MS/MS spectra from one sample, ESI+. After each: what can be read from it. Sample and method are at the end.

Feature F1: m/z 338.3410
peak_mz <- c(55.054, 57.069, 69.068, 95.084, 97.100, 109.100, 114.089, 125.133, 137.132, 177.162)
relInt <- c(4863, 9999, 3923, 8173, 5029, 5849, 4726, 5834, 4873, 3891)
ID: Tentatively the lipid FA 22:1 amide (C22H43NO, [M+H]+). It comes off at 8.7 min.

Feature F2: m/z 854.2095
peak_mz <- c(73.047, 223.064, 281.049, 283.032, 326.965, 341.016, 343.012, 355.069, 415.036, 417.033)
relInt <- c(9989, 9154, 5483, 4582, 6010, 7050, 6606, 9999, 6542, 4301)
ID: Formula: undetermined. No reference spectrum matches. It comes off at 8.7 min.

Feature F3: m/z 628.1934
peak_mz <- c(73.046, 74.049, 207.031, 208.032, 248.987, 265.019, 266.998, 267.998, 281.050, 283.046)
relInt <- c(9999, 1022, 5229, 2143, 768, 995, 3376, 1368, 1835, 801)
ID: Likely siloxane background ion. It comes off at 8.7 min.

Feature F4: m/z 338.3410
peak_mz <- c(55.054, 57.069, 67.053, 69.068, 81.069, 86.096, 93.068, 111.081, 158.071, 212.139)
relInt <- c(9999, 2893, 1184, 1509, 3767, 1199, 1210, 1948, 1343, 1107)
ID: Ion formula C22H44NO+; adduct and structure open. A better scan would help confirm this. It comes off at 8.8 min.
Peak assignments: m/z 55.054 C4H7+ | m/z 57.069 C4H9+ | m/z 67.053 C5H7+ | m/z 81.069 C6H9+ | m/z 86.096 C5H12N+ | m/z 111.081 C7H11O+

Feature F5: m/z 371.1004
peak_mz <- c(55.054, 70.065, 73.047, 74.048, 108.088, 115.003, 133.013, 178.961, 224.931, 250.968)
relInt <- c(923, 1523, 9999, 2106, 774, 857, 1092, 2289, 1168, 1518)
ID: Fragments with one fitting formula: 115.003 C4H3O4+, 70.065 C4H8N+, 55.054 C4H7+. Commonly read as 70.065 (proline immonium), though other structures fit. Formula: undetermined. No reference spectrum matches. It comes off at 8.8 min.

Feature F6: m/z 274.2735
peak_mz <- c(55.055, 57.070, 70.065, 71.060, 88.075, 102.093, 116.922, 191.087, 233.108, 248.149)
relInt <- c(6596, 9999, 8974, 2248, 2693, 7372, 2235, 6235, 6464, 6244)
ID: [M+H]+ of C16H35NO2; a weak lead is Lauryldiethanolamine, CCCCCCCCCCCCN(CCO)CCO or something close to it. It comes off at 8.8 min.

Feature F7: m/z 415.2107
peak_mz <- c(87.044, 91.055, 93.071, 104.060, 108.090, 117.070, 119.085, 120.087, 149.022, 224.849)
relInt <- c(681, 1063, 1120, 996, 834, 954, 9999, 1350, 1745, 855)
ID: Ion formula probably C24H31O6+. It comes off at 8.8 min.
Peak assignments: m/z 87.044 C4H7O2+ | m/z 91.055 C7H7+ | m/z 117.070 C9H9+ | m/z 119.085 C9H11+ | m/z 149.022 C8H5O3+

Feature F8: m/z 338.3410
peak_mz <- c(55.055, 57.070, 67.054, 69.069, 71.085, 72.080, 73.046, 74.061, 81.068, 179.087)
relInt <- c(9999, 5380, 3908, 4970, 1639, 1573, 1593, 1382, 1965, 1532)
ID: Tentatively the lipid FA 22:1 amide (C22H43NO, [M+H]+). It comes off at 8.8 min.
Peak assignments: m/z 55.055 C4H7+ | m/z 57.070 C4H9+ | m/z 67.054 C5H7+ | m/z 69.069 C5H9+ | m/z 71.085 C5H11+ | m/z 72.080 C4H10N+ | m/z 74.061 C3H8NO+

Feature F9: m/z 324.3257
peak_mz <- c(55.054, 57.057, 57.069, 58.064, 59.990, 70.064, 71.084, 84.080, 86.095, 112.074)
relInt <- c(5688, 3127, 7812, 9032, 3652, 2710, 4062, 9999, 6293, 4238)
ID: Ion formula probably C21H42NO+. A better scan would help confirm this. It comes off at 8.8 min.
Peak assignments: m/z 55.054 C4H7+ | m/z 57.069 C4H9+ | m/z 58.064 C3H8N+ | m/z 70.064 C4H8N+ | m/z 84.080 C5H10N+
Ranked candidates for C21H41NO [M+H]+: 1-piperidin-1-ylhexadecan-1-one, CCCCCCCCCCCCCCCC(=O)N1CCCCC1 (0.24) | other (0.76)

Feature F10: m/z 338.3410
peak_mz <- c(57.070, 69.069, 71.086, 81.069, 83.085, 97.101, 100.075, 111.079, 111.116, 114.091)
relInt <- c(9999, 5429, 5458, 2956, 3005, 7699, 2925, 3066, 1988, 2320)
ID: Likely the lipid FA 22:1 amide (C22H43NO, [M+H]+). It comes off at 8.8 min.
Peak assignments: m/z 57.070 C4H9+ | m/z 69.069 C5H9+ | m/z 71.086 C5H11+ | m/z 81.069 C6H9+ | m/z 83.085 C6H11+ | m/z 97.101 C7H13+ | m/z 100.075 C5H10NO+ | m/z 111.116 C8H15+ | m/z 114.091 C6H12NO+

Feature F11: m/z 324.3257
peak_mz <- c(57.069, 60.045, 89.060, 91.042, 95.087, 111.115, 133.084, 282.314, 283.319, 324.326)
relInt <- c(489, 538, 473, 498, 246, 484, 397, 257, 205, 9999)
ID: Ion formula probably C21H42NO+. A better scan would help confirm this. It comes off at 8.8 min.

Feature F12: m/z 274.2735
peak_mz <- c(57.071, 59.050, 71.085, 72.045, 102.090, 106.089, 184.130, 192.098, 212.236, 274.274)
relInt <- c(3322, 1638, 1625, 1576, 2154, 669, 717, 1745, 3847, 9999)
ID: Likely formula C16H35NO2 ([M+H]+, ion C16H36NO2+). It comes off at 8.8 min.

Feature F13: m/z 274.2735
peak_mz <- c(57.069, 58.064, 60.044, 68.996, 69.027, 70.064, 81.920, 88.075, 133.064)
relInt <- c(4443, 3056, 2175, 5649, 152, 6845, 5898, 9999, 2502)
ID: Likely formula C16H35NO2 ([M+H]+, ion C16H36NO2+). It comes off at 8.8 min.

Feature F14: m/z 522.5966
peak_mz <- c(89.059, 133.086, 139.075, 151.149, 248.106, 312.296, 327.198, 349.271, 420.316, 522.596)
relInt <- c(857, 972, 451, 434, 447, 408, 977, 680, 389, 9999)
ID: Ion formula probably C36H76N+. A better scan would help confirm this. It comes off at 8.8 min.

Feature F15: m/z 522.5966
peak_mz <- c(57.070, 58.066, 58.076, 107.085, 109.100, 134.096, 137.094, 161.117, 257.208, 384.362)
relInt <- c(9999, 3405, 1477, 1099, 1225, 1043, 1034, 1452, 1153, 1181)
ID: [M+H]+ of C36H75N; a weak lead is N,N-Didodecyl-1-dodecanamine, CCCCCCCCCCCCN(CCCCCCCCCCCC)CCCCCCCCCCCC or something close to it. It comes off at 8.8 min.
Peak assignments: m/z 57.070 C4H9+ | m/z 58.066 C3H8N+
Ranked candidates for C36H75N [M+H]+: N,N-Didodecyl-1-dodecanamine, CCCCCCCCCCCCN(CCCCCCCCCCCC)CCCCCCCCCCCC (0.62) | 16-methyl-N-(16-methylheptadecyl)heptadecan-1-amine, CC(C)CCCCCCCCCCCCCCCNCCCCCCCCCCCCCCCC(C)C (0.03) | other (0.35)

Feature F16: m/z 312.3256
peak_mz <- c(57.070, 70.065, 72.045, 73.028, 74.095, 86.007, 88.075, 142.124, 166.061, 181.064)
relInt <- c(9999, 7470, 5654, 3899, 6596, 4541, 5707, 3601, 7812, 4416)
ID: Ion formula probably C20H42NO+. It comes off at 8.8 min.

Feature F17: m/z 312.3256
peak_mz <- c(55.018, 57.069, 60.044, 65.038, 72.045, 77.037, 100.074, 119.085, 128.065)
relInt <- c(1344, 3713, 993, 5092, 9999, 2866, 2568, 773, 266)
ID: Likely formula C20H41NO ([M+H]+, ion C20H42NO+). Class: Fatty Acyls. It comes off at 8.8 min.
Peak assignments: m/z 55.018 C3H3O+ | m/z 57.069 C4H9+ | m/z 60.044 C2H6NO+ | m/z 65.038 C5H5+ | m/z 72.045 C3H6NO+

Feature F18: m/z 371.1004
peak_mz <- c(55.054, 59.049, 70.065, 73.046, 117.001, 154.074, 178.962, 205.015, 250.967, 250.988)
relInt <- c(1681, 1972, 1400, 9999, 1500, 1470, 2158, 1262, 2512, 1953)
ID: Likely siloxane background ion. It comes off at 8.9 min.

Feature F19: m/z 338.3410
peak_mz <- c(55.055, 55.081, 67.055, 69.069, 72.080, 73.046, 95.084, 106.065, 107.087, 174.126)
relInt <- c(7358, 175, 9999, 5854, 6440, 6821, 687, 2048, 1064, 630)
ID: Ion formula probably C22H44NO+. It comes off at 8.9 min.

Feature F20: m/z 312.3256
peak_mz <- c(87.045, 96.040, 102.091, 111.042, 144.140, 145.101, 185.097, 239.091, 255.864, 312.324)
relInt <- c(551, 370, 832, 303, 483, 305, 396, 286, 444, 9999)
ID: Ion formula C20H42NO+; adduct and structure open. A better scan would help confirm this. It comes off at 8.9 min.

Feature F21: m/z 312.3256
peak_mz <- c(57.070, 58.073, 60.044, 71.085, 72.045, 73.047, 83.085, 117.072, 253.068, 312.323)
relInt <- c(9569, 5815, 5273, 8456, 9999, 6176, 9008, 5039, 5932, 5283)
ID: Fragments with one fitting formula: 83.085 C6H11+, 71.085 C5H11+, 60.044 C2H6NO+, 57.070 C4H9+. Formula: undetermined. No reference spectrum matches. It comes off at 8.9 min.

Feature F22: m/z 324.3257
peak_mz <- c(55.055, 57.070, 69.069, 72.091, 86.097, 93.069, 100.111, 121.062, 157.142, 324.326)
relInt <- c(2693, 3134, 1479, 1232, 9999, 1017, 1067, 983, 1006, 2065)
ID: [M+H]+ of C21H41NO; a weak lead is 1-piperidin-1-ylhexadecan-1-one, CCCCCCCCCCCCCCCC(=O)N1CCCCC1 or something close to it. It comes off at 8.9 min.
Peak assignments: m/z 55.055 C4H7+ | m/z 57.070 C4H9+ | m/z 69.069 C5H9+ | m/z 86.097 C5H12N+ | m/z 93.069 C7H9+ | m/z 100.111 C6H14N+ | m/z 324.326 precursor
Ranked candidates for C21H41NO [M+H]+: 1-piperidin-1-ylhexadecan-1-one, CCCCCCCCCCCCCCCC(=O)N1CCCCC1 (0.59) | other (0.41)

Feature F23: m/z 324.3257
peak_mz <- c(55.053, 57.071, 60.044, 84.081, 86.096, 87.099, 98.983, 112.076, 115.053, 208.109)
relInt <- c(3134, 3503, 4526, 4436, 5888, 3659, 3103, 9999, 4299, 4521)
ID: Ion formula probably C21H42NO+. It comes off at 8.9 min.

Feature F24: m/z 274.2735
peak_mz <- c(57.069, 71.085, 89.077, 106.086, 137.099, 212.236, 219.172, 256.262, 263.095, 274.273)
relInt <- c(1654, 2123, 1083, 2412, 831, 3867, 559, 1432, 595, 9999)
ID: Likely formula C16H35NO2 ([M+H]+, ion C16H36NO2+). It comes off at 8.9 min.
Peak assignments: m/z 57.069 C4H9+ | m/z 71.085 C5H11+ | m/z 106.086 C4H12NO2+ (C12H24 lost) | m/z 212.236 C14H30N+ (C2H6O2 lost) | m/z 256.262 C16H34NO+ (H2O lost) | m/z 274.273 precursor
Ranked candidates: Lauryldiethanolamine, CCCCCCCCCCCCN(CCO)CCO as [M+H]+ (0.13) | Methyl pentadecanoate, CCCCCCCCCCCCCCC(=O)OC as [M+NH4]+ (0.06) | 2-[2-(dodecylamino)ethoxy]ethanol, CCCCCCCCCCCCNCCOCCO as [M+H]+ (0.04) | other (0.77)

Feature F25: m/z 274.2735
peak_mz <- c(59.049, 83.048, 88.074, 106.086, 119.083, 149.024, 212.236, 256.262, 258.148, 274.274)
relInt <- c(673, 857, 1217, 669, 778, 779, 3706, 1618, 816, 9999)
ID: Likely formula C16H35NO2 ([M+H]+, ion C16H36NO2+). It comes off at 9.0 min.

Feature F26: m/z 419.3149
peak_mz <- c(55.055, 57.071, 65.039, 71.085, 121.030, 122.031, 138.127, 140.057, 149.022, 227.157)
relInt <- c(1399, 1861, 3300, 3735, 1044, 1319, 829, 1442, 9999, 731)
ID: Likely formula C26H42O4 ([M+H]+, ion C26H43O4+). Class: Benzene and substituted derivatives. A better scan would help confirm this. It comes off at 9.0 min.
Peak assignments: m/z 55.055 C4H7+ | m/z 65.039 C5H5+ | m/z 71.085 C5H11+ | m/z 149.022 C8H5O3+
Ranked candidates for C26H42O4 [M+H]+: Diisononyl phthalate, CC(C)CCCCCCOC(=O)c1ccccc1C(=O)OCCCCCCC(C)C (0.10) | Maxacalcitol, C=C1C(=CC=C2CCCC3(C)C2CCC3C(C)OCCC(C)(C)O)CC(O)CC1O (0.04) | Octyl decyl phthalate, CCCCCCCCCCOC(=O)c1ccccc1C(=O)OCCCCCCCC (0.03) | other (0.83)

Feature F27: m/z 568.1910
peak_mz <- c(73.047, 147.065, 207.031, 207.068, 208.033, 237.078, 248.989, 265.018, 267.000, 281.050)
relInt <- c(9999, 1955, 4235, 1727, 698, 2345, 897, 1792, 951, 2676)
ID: Likely siloxane background ion. It comes off at 9.0 min.

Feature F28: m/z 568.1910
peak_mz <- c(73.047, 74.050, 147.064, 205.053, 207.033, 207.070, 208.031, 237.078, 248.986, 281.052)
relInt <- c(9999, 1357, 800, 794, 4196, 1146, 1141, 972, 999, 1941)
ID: Likely siloxane background ion. A better scan would help confirm this. It comes off at 9.0 min.

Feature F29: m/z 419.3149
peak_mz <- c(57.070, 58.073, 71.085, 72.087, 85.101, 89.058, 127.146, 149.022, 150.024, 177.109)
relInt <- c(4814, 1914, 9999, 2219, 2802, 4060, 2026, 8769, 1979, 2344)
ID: Ion formula C26H43O4+; adduct and structure open. A better scan would help confirm this. Some main peaks are unassigned, so the spectrum may be mixed. It comes off at 9.0 min.

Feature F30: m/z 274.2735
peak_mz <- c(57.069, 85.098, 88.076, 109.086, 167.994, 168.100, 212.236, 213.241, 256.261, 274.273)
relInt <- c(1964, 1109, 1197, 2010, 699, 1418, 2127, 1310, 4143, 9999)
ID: Ion formula C16H36NO2+; adduct and structure open. It comes off at 9.0 min.

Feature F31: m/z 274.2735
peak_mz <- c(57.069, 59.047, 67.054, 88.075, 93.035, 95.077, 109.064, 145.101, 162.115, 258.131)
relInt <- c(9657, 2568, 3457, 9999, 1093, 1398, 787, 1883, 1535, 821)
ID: Likely formula C16H35NO2 ([M+H]+, ion C16H36NO2+). It comes off at 9.0 min.
Peak assignments: m/z 57.069 C4H9+ | m/z 67.054 C5H7+ | m/z 88.075 C4H10NO+ (C12H26O lost)
Ranked candidates: Lauryldiethanolamine, CCCCCCCCCCCCN(CCO)CCO as [M+H]+ (0.17) | Palmitic acid, CCCCCCCCCCCCCCCC(=O)O as [M+NH4]+ (0.11) | other (0.72)

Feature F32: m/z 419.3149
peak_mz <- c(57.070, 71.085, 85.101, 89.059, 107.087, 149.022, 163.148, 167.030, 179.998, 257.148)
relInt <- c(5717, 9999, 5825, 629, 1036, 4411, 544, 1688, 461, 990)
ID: Candidate ion formulas, none certain: C26H43O4+ (60% of fragment height). Under C26H43O4+: assigned ions: 163.148 C12H19+, 149.022 C8H5O3+, 85.101 C6H13+, 71.085 C5H11+, 57.070 C4H9+. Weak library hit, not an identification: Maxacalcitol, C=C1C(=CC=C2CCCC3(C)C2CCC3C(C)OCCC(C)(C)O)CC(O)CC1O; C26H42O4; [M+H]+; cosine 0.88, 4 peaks. It comes off at 9.1 min.

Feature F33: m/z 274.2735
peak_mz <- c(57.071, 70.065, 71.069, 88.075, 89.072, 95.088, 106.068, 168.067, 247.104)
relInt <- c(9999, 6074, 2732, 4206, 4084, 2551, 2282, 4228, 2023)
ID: Ion formula C16H36NO2+; adduct and structure open. It comes off at 9.1 min.

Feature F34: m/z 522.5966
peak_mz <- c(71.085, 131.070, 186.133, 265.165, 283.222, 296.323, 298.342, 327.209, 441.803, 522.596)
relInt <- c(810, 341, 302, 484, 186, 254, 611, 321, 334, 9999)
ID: Ion formula probably C36H76N+. It comes off at 9.1 min.

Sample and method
Acquired on: 6545 Q-TOF LC/MS
Method: Agilent 6545 Q-TOF LC/MS
Run type: blank
Project: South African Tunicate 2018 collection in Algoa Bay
